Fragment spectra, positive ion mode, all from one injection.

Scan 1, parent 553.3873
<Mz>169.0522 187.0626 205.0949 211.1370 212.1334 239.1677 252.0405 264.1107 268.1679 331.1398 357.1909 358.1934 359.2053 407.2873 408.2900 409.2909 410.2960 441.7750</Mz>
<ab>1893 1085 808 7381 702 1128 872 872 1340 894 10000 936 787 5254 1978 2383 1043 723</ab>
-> Best ion formula, uncertain: C33H54NaO5+. This ion alone may not settle the call. tR 331 s.

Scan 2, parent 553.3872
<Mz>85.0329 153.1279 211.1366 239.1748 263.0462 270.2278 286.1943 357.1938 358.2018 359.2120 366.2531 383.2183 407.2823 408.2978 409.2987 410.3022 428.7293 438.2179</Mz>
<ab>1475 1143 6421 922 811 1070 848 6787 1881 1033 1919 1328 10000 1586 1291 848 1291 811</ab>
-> Best ion formula, uncertain: C33H54NaO5+. This ion alone may not settle the call. tR 323 s.

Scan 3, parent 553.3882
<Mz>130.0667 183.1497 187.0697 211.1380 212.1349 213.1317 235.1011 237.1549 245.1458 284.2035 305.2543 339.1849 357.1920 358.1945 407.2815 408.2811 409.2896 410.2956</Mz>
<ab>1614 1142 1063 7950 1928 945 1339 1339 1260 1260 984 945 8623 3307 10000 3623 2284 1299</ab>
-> Best ion formula, uncertain: C33H54NaO5+. This ion alone may not settle the call. tR 325 s.

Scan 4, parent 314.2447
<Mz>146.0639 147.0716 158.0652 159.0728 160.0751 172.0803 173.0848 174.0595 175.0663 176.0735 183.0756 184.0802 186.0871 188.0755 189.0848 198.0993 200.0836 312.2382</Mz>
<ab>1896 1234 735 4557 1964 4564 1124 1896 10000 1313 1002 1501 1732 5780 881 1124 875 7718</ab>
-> Best ion formula, uncertain: C21H32NO+. Much of the strong signal is not assigned to this ion. tR 297 s.

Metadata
Organism or sample type: Pseudomonas aeruginosa
MS platform: microTOF LC
Preparation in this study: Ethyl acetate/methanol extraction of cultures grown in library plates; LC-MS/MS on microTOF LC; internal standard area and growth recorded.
Strain: PA14
Extract: ethyl acetate/methanol
Genotype: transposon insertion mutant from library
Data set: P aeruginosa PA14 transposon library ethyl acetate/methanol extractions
